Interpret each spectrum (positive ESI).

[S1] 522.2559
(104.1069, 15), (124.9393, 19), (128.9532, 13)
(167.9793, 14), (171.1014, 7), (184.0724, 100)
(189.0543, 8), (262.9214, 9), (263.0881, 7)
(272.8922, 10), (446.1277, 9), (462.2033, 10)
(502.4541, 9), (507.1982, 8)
Small ions: 171.1014 C9H15O3+, 104.1069 C5H14NO+. tR 5.9 min.

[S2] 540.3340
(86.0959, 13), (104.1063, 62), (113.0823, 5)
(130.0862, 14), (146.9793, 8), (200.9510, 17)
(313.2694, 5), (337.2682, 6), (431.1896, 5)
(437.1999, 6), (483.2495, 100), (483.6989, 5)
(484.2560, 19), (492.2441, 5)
Small ions: 130.0862 C6H12NO2+, 86.0959 C5H12N+. tR 6.2 min.

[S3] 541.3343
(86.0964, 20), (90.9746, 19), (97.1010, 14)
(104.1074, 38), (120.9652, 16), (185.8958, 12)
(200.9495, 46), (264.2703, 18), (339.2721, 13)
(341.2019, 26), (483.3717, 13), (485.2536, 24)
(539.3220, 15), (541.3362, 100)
Small ions: 104.1074 C5H14NO+, 97.1010 C7H13+, 86.0964 C5H12N+. Possible markers: 104.1074 (choline), 86.0964 (leucine or isoleucine immonium). tR 6.6 min.

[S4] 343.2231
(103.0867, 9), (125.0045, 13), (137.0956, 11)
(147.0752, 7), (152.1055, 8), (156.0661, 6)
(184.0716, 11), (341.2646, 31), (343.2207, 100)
Small ions: 156.0661 C7H10NO3+, 103.0867 C4H11N2O+. tR 6.7 min.

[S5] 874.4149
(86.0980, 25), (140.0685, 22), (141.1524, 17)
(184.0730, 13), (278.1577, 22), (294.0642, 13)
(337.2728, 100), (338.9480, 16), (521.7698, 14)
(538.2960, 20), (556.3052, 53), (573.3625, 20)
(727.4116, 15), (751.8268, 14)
Unassigned. tR 5.5 min.

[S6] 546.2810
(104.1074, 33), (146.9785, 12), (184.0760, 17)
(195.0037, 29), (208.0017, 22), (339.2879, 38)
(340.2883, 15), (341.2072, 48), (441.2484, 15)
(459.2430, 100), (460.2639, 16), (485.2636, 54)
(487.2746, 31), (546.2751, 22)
Best ion formula, uncertain: C24H46NNaO9P+. Another ion of the same compound would help confirm this. tR 6.6 min.

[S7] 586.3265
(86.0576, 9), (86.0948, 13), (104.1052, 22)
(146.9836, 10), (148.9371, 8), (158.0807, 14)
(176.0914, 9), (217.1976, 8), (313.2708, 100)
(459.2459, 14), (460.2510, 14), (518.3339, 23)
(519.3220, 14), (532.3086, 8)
Small ions: 158.0807 C7H12NO3+. tR 6.1 min.

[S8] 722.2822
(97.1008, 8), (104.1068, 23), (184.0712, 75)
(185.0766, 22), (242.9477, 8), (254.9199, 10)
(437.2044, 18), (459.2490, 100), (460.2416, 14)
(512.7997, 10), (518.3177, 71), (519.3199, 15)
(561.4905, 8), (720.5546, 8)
Small ions: 104.1068 C5H14NO+, 97.1008 C7H13+. Possible markers: 104.1068 (choline). tR 6.3 min.

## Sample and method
Organism or sample type: Cutibacterium acnes
MS platform: maXis
Study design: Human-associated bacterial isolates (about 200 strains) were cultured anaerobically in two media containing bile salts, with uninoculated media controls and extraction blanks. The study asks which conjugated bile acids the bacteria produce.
Sample: extract: methanol; material: bacterial culture; medium: fecal culture medium with bile salts; strain: Propionibacterium acnes HL046PA2; time: 72 h anaerobic incubation; method: polar C18 reverse phase, positive ESI, maXis Q-ToF
Study: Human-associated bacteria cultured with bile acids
